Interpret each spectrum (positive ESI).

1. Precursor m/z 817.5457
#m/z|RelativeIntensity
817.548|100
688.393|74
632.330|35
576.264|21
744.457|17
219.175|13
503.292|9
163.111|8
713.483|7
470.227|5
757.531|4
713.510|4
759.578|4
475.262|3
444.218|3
Best ion formula, uncertain: C48H73N4O7+. A better scan would help confirm this. Confidence 0.66. tR 5.1 min.
Fragment ions: m/z 817.548 C48H73N4O7+ precursor; m/z 757.531 C46H69N4O5+ (C2H4O2 lost); m/z 744.457 C44H62N3O7+ (C4H11N lost); m/z 688.393 C40H54N3O7+ (C8H19N lost); m/z 632.330 C36H46N3O7+ (C12H27N lost); m/z 503.292 C31H39N2O4+; m/z 475.262 C29H35N2O4+; m/z 470.227 C25H32N3O6+; m/z 444.218 C28H30NO4+; m/z 219.175 C15H23O+; m/z 163.111 C11H15O+

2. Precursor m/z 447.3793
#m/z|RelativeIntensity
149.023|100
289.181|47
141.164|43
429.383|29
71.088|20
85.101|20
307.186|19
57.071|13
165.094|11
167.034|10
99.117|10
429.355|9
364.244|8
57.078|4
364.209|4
Small ions: 141.164 C10H21+, 99.117 C7H15+, 85.101 C6H13+, 57.071 C4H9+. tR 5.4 min.

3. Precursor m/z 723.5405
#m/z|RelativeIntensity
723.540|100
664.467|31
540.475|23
Tentatively the lipid SM 34:2;O2 (C39H77N2O6P, [M+Na]+). Confidence 0.55. tR 5.2 min.
Fragment ions: m/z 723.540 C39H77N2NaO6P+ precursor; m/z 664.467 C36H68NNaO6P+ (C3H9N lost)

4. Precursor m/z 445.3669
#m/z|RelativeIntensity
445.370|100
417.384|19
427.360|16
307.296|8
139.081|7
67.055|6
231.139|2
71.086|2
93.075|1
Composition C29H49O3+; not identified further. A better scan would help confirm this. tR 5.0 min.

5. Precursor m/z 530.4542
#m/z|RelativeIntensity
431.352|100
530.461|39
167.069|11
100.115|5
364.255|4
Composition C34H60NO3+; not identified further. A better scan would help confirm this. Confidence 0.94. tR 5.4 min.
Fragment ions: m/z 530.461 C34H60NO3+ precursor; m/z 431.352 C28H47O3+ (C6H13N lost)

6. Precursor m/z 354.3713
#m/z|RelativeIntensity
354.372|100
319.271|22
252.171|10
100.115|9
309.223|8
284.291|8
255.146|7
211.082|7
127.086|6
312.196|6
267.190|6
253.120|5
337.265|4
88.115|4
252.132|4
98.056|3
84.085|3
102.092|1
Best ion formula, uncertain: C23H48NO+. A better scan would help confirm this. tR 5.0 min.

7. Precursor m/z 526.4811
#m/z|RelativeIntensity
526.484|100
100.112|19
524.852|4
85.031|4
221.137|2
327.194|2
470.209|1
Best ion formula, uncertain: C32H64NO4+. A better scan would help confirm this. Confidence 0.90. tR 5.5 min.
Fragment ions: m/z 526.484 C32H64NO4+ precursor; m/z 100.112 C6H14N+

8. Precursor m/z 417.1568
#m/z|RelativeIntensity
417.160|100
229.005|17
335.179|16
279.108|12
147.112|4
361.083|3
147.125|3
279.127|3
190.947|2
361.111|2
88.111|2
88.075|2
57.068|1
[M+H]+ of C19H30O6P2; best candidate, uncertain: CC(C)(C)c1ccc(OP2OCC3(COP(O)OC3)CO2)c(C(C)(C)C)c1. A better scan would help confirm this. Confidence 0.69. tR 5.3 min.
Possible structures for C19H30O6P2 [M+H]+ (probability): CC(C)(C)c1ccc(OP2OCC3(COP(O)OC3)CO2)c(C(C)(C)C)c1, p=0.69; none of these, p=0.31
Fragment ions: m/z 417.160 C19H31O6P2+ precursor; m/z 335.179 C19H28O3P+ (H3O3P lost); m/z 279.127 C12H25O3P2+ (C7H6O3 lost)

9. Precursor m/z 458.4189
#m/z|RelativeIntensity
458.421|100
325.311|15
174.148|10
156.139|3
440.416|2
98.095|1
Likely formula C27H55NO4 ([M+H]+, ion C27H56NO4+). Class: Fatty Acyls. A better scan would help confirm this. Confidence 0.87. tR 4.9 min.
Fragment ions: m/z 458.421 C27H56NO4+ precursor; m/z 325.311 C21H41O2+ (C6H15NO2 lost); m/z 174.148 C9H20NO2+; m/z 156.139 C9H18NO+

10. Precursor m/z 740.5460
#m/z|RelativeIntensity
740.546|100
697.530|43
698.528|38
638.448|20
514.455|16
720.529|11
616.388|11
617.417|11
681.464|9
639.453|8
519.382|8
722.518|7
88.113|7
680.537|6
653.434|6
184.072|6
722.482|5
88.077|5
Small ions: 88.113 C5H14N+, 88.077 C4H10NO+. tR 5.1 min.

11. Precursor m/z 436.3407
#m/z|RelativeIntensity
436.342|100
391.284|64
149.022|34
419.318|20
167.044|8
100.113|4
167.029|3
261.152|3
Likely formula C26H42O4 ([M+NH4]+, ion C26H46NO4+). Class: Benzene and substituted derivatives. A better scan would help confirm this. Confidence 0.88. tR 5.0 min.
Fragment ions: m/z 436.342 C26H46NO4+ precursor; m/z 419.318 C26H43O4+ (NH3 lost); m/z 391.284 C24H39O4+ (C2H7N lost)

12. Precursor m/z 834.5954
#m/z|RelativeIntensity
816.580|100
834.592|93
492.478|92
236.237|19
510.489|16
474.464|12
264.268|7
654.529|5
Tentatively the lipid Hex2Cer 32:1;O2 (C44H83NO13, [M+H]+). Confidence 0.57. tR 5.1 min.
Fragment ions: m/z 834.592 C44H84NO13+ precursor; m/z 816.580 C44H82NO12+ (H2O lost); m/z 654.529 C38H72NO7+ (C6H12O6 lost); m/z 510.489 C32H64NO3+; m/z 492.478 C32H62NO2+; m/z 264.268 C18H34N+; m/z 236.237 C16H30N+

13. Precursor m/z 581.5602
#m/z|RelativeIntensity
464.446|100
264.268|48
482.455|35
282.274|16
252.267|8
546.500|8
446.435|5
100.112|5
Formula candidates: C36H73N2O3+, score 0.53. Top candidate: [M+H]+ of C36H72N2O3. Assuming C36H73N2O3+: peaks explained: 482.455 C30H60NO3+, 464.446 C30H58NO2+, 264.268 C18H34N+, 100.112 C6H14N+. tR 5.5 min.

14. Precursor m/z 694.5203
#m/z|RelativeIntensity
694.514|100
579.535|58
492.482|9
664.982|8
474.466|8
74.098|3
Formula candidates: C40H72NO8+, score 0.10. tR 5.1 min.

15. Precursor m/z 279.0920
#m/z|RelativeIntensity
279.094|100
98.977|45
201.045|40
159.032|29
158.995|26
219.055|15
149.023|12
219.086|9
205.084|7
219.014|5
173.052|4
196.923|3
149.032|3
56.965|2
Likely metal adduct ion. Confidence 0.56. tR 5.0 min.

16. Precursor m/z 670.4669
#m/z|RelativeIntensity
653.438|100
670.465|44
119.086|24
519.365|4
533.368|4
Likely formula C40H60O7 ([M+NH4]+, ion C40H64NO7+). Confidence 0.79. tR 5.4 min.
Possible structures for C40H60O7 [M+NH4]+ (probability): CCCCCCCCCCCCCCCCCC(=O)OCC(O)C1OC(c2ccc(C)cc2)OC2COC(c3ccc(C)cc3)OC21, p=0.30; CCCCCCCCCCCCCCCCCC(=O)OCC(O)C1OC(c2ccc(C)c(C)c2)OC2COC(c3ccccc3)OC21 (in silico), p=0.03; CCCCCCCCCCCCCCCC(=O)OCC(O)C1OC(c2ccc(CC)cc2)OC2COC(c3ccc(CC)cc3)OC21 (in silico), p=0.03; none of these, p=0.64
Fragment ions: m/z 670.465 C40H64NO7+ precursor; m/z 653.438 C40H61O7+ (NH3 lost); m/z 119.086 C9H11+

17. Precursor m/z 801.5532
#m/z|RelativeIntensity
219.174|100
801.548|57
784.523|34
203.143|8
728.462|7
[M+NH4]+ of C48H69N3O6; best candidate, uncertain: Irganox 3114, CC(C)(C)c1cc(Cn2c(=O)n(Cc3cc(C(C)(C)C)c(O)c(C(C)(C)C)c3)c(=O)n(Cc3cc(C(C)(C)C)c(O)c(C(C)(C)C)c3)c2=O)cc(C(C)(C)C)c1O. Class: Benzene and substituted derivatives. Confidence 0.66. tR 5.6 min.
Possible structures for C48H69N3O6 [M+NH4]+ (probability): Irganox 3114, CC(C)(C)c1cc(Cn2c(=O)n(Cc3cc(C(C)(C)C)c(O)c(C(C)(C)C)c3)c(=O)n(Cc3cc(C(C)(C)C)c(O)c(C(C)(C)C)c3)c2=O)cc(C(C)(C)C)c1O, p=0.66; none of these, p=0.34
Fragment ions: m/z 801.548 C48H73N4O6+ precursor; m/z 784.523 C48H70N3O6+ (NH3 lost); m/z 728.462 C44H62N3O6+ (C4H11N lost); m/z 219.174 C15H23O+; m/z 203.143 C14H19O+

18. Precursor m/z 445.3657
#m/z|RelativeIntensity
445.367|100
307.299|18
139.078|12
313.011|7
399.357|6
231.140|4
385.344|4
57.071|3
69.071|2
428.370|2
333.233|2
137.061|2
Composition C29H49O3+; not identified further. A better scan would help confirm this. Confidence 0.94. tR 5.4 min.
Fragment ions: m/z 445.367 C29H49O3+ precursor; m/z 385.344 C27H45O+ (C2H4O2 lost); m/z 307.299 C21H39O+ (C8H10O2 lost); m/z 231.140 C15H19O2+; m/z 137.061 C8H9O2+; m/z 69.071 C5H9+; m/z 57.071 C4H9+

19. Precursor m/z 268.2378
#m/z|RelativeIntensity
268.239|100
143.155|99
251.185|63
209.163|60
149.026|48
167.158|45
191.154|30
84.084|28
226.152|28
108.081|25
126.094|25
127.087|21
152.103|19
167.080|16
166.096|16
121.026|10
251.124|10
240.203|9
Small ions: 143.155 C8H19N2+, 108.081 C7H10N+. tR 5.0 min.

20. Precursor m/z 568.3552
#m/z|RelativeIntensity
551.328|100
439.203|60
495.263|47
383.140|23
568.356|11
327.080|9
Likely formula C34H47O4P ([M+NH4]+, ion C34H51NO4P+). Confidence 0.90. tR 5.6 min.
Possible structures for C34H47O4P [M+NH4]+ (probability): bis(2,4-ditert-butylphenyl) phenyl phosphate, CC(C)(C)c1ccc(OP(=O)(Oc2ccccc2)Oc2ccc(C(C)(C)C)cc2C(C)(C)C)c(C(C)(C)C)c1, p=0.22; CC(C)(C)c1ccc(OP(=O)(Oc2ccc(C(C)(C)C)cc2)Oc2ccc(C(C)(C)C)cc2C(C)(C)C)cc1 (in silico), p=0.12; none of these, p=0.66
Fragment ions: m/z 568.356 C34H51NO4P+ precursor; m/z 551.328 C34H48O4P+ (NH3 lost); m/z 495.263 C30H40O4P+ (C4H11N lost); m/z 439.203 C26H32O4P+ (C8H19N lost); m/z 383.140 C22H24O4P+ (C12H27N lost); m/z 327.080 C18H16O4P+

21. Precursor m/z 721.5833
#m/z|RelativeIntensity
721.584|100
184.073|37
Likely formula C39H81N2O7P ([M+H]+, ion C39H82N2O7P+). Confidence 0.85. tR 5.5 min.
Fragment ions: m/z 721.584 C39H82N2O7P+ precursor; m/z 184.073 C5H15NO4P+

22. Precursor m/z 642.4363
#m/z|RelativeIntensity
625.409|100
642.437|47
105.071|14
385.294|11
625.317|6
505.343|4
Best ion formula, uncertain: C38H60NO7+. Confidence 0.51. tR 4.9 min.
Possible structures for C38H56O7 [M+NH4]+ (probability): CCCCCCCCCCCCCCCC(=O)OCC(O)C1OC(c2ccc(C)cc2)OC2COC(c3ccc(C)cc3)OC21 (in silico), p=0.10; none of these, p=0.90
Fragment ions: m/z 642.437 C38H60NO7+ precursor; m/z 625.409 C38H57O7+ (NH3 lost); m/z 385.294 C22H41O5+; m/z 105.071 C8H9+

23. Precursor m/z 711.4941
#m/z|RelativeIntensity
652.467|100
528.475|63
Best ion formula, uncertain: C42H67N2O7+. This ion alone may not settle the call. Confidence 0.83. tR 5.4 min.
Fragment ions: m/z 652.467 C41H64O6+•

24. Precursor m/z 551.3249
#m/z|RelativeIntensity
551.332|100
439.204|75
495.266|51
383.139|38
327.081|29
[M+H]+ of C34H47O4P; best candidate, uncertain: bis(2,4-ditert-butylphenyl) phenyl phosphate, CC(C)(C)c1ccc(OP(=O)(Oc2ccccc2)Oc2ccc(C(C)(C)C)cc2C(C)(C)C)c(C(C)(C)C)c1. Class: Organic phosphoric acids and derivatives. Confidence 0.55. tR 5.6 min.
Possible structures for C34H47O4P [M+H]+ (probability): bis(2,4-ditert-butylphenyl) phenyl phosphate, CC(C)(C)c1ccc(OP(=O)(Oc2ccccc2)Oc2ccc(C(C)(C)C)cc2C(C)(C)C)c(C(C)(C)C)c1, p=0.55; none of these, p=0.45
Fragment ions: m/z 551.332 C34H48O4P+ precursor; m/z 495.266 C30H40O4P+ (C4H8 lost); m/z 439.204 C26H32O4P+ (C8H16 lost); m/z 383.139 C22H24O4P+ (C12H24 lost)

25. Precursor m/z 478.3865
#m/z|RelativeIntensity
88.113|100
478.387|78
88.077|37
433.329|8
Best ion formula, uncertain: C29H52NO4+. Confidence 0.87. tR 5.0 min.
Fragment ions: m/z 478.387 C29H52NO4+ precursor; m/z 433.329 C27H45O4+ (C2H7N lost); m/z 88.113 C5H14N+; m/z 88.077 C4H10NO+

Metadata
Species: Homo sapiens
Clinical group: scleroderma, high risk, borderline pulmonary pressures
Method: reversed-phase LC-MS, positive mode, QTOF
Treatment: rest
Material: plasma
Data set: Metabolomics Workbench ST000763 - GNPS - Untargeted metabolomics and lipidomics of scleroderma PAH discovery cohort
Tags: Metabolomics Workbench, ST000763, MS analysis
